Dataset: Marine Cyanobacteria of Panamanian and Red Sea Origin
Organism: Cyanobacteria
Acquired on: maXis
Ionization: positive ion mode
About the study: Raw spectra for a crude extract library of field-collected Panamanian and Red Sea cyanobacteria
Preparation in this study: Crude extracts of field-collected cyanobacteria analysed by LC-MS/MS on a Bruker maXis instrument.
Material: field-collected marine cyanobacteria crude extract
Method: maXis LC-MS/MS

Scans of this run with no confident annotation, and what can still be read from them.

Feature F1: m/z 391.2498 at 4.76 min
> 95.082 = 0.06
> 116.059 = 0.07
> 117.072 = 0.07 C9H9+
> 119.045 = 0.07
> 121.027 = 0.05 C7H5O2+
> 149.023 = 1.00 C8H5O3+
> 150.026 = 0.05
> 151.033 = 0.06
> 151.105 = 0.05
> 153.062 = 0.08
> 158.127 = 0.06
> 167.035 = 0.17 C8H7O4+
> 175.071 = 0.06
> 184.110 = 0.05
> 185.045 = 0.06 C8H9O5+
> 187.087 = 0.09
> 201.065 = 0.08
> 221.081 = 0.07 C12H13O4+
> 223.070 = 0.06
> 239.061 = 0.11
> 241.076 = 0.06
> 249.079 = 0.05
> 258.120 = 0.07
> 265.213 = 0.07 C17H29O2+
> 269.111 = 0.06
> 292.124 = 0.07
> 311.187 = 0.05 C17H27O5+ (loss of C6H8)
> 333.170 = 0.06 C19H25O5+ (loss of C4H10)
> 357.214 = 0.06
> 365.153 = 0.05
> 366.168 = 0.05
> 373.346 = 0.07
> 374.208 = 0.07
> 375.256 = 0.05
> 389.193 = 0.11
> 389.230 = 0.11
-> Tentative composition C23H35O5+. Confidence 0.54.

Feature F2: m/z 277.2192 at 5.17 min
> 71.085 = 0.10 C5H11+
> 83.101 = 0.09
> 95.082 = 0.11
> 105.070 = 0.34 C8H9+
> 107.085 = 0.21 C8H11+
> 109.064 = 0.14 C7H9O+
> 117.067 = 0.13
> 119.085 = 0.19 C9H11+
> 121.102 = 0.18 C9H13+
> 129.072 = 0.12 C10H9+
> 131.086 = 0.20 C10H11+
> 133.100 = 0.29 C10H13+
> 135.080 = 0.12 C9H11O+
> 137.059 = 0.18 C8H9O2+
> 143.081 = 0.11
> 145.100 = 0.24 C11H13+
> 147.117 = 0.38 C11H15+
> 149.023 = 0.12
> 149.098 = 0.13
> 159.116 = 0.18 C12H15+
> 161.101 = 0.15
> 161.133 = 0.11 C12H17+
> 171.116 = 0.16
> 173.101 = 0.13
> 173.135 = 0.29 C13H17+
> 175.146 = 0.12
> 177.125 = 0.12 C12H17O+
> 189.135 = 0.14
> 195.137 = 0.12 C12H19O2+ (loss of C6H10)
> 197.126 = 0.09
> 203.143 = 0.10 C14H19O+ (loss of C4H10O)
> 207.137 = 0.09 C13H19O2+ (loss of C5H10)
> 217.197 = 0.10 C16H25+ (loss of C2H4O2)
> 259.205 = 0.11 C18H27O+ (loss of H2O)
> 275.199 = 1.00
> 277.217 = 0.48 precursor
-> Tentative composition C18H29O2+. Confidence 0.53.
Candidates for C18H28O2 [M+H]+, with the chance of each: CC(=O)OCC1=C2C(C)(C)C3CCC2(C3)C(C)(C)CC1: 0.08 | 19-Nor-5-androstenediol, CC12CCC3C4CCC(O)CC4=CCC3C1CCC2O: 0.04 | none of these: 0.88

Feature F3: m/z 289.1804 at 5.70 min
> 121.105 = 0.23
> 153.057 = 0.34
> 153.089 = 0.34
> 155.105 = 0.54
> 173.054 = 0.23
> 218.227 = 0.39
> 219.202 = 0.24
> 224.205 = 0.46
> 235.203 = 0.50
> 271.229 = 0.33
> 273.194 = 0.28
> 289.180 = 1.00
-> Tentative composition C16H26NaO3+. Another ion of the same compound would help confirm this. Some main peaks are unassigned, so the spectrum may be mixed.

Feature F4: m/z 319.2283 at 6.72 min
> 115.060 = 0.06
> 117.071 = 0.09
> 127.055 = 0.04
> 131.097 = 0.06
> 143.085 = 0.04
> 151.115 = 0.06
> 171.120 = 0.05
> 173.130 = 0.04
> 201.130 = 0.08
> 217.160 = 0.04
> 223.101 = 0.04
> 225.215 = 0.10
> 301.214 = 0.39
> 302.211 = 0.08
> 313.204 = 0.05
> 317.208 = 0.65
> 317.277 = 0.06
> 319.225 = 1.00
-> Tentative composition C20H31O3+. A better scan would help confirm this.

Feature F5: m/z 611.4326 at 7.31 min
> 140.104 = 0.08
> 193.123 = 0.04 C12H17O2+
> 273.896 = 0.06
> 295.225 = 0.05
> 317.209 = 1.00
> 318.213 = 0.20
> 319.226 = 0.13
> 320.216 = 0.05
> 320.258 = 0.08
> 321.242 = 0.09
> 341.213 = 0.14
> 345.174 = 0.07
> 361.226 = 0.05
> 594.321 = 0.04
> 609.321 = 0.04
> 609.352 = 0.04
-> Tentative composition C36H60NaO6+. Confidence 0.72.

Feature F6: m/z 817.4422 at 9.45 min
> 135.082 = 0.03 C9H11O+
> 167.077 = 0.04
> 177.165 = 0.05 C13H21+
> 195.084 = 0.03 C7H15O6+
> 209.079 = 0.03
> 223.168 = 0.08
> 335.182 = 0.07
> 345.171 = 0.08
> 407.162 = 0.04
> 409.295 = 0.04
> 414.213 = 0.04
> 429.262 = 0.04
> 493.270 = 0.07 C23H41O11+
> 495.282 = 0.03
> 496.293 = 0.04
> 501.259 = 0.03 C21H41O13+
> 502.277 = 0.03
> 548.275 = 0.04
> 561.263 = 0.08
> 637.369 = 0.08 C36H54NaO8+
> 638.376 = 0.04
> 697.389 = 0.10
> 757.416 = 0.61
> 758.416 = 0.19
> 759.415 = 0.14
> 760.424 = 0.05
> 764.864 = 0.04
> 801.474 = 0.03
> 813.491 = 0.03
> 815.547 = 0.06
> 817.435 = 1.00 precursor
-> Tentative composition C42H66NaO14+. Confidence 0.54.

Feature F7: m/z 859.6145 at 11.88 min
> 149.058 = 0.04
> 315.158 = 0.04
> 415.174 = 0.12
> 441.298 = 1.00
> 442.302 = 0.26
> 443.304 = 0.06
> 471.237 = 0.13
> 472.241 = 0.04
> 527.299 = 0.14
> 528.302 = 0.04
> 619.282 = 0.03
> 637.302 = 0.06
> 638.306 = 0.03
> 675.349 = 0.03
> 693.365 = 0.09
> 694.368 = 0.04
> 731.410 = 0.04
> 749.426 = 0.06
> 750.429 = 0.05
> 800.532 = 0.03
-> The ion is C52H84NaO8+. A better scan would help confirm this. Confidence 0.90.

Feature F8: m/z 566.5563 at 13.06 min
> 107.020 = 0.04
> 113.070 = 0.04
> 121.100 = 0.06 C9H13+
> 208.205 = 0.29 C14H26N+
> 209.210 = 0.09
> 226.216 = 0.09 C14H28NO+
> 227.224 = 0.06
> 236.236 = 0.15 C16H30N+
> 237.242 = 0.05
> 252.269 = 0.08 C17H34N+
> 256.264 = 0.04 C16H34NO+
> 256.308 = 0.05
> 264.268 = 0.93 C18H34N+
> 265.269 = 0.14
> 278.285 = 0.06 C19H36N+
> 282.280 = 0.17 C18H36NO+
> 283.286 = 0.12
> 285.291 = 0.05
> 292.299 = 0.28 C20H38N+
> 310.308 = 0.04 C20H40NO+
> 311.308 = 0.04
> 320.331 = 0.05 C22H42N+
> 327.331 = 0.04
> 518.526 = 0.05 C35H68NO+ (loss of CH4O2)
> 530.526 = 0.16 C36H68NO+ (loss of 2 H2O)
> 531.530 = 0.05
> 532.539 = 0.05
> 548.540 = 1.00 C36H70NO2+ (loss of H2O)
> 549.542 = 0.38
> 550.547 = 0.12
> 563.432 = 0.18
> 563.522 = 0.05
> 564.435 = 0.09
> 564.606 = 0.06
> 566.554 = 0.05 precursor
-> Tentatively the lipid Cer 36:1;O2 (C36H71NO3, [M+H]+). Confidence 0.66.

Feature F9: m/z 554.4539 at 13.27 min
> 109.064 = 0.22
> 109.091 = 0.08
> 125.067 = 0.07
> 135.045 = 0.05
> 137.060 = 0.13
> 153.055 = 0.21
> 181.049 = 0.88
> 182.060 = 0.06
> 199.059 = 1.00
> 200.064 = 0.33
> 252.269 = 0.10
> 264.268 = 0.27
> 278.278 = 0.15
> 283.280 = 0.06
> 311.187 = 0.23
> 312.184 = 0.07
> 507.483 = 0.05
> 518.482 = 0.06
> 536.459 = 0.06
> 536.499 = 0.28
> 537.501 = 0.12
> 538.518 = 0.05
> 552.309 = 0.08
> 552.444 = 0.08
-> Tentative composition C33H61O6+. The selected precursor is its M+1 isotope peak. Confidence 0.50.
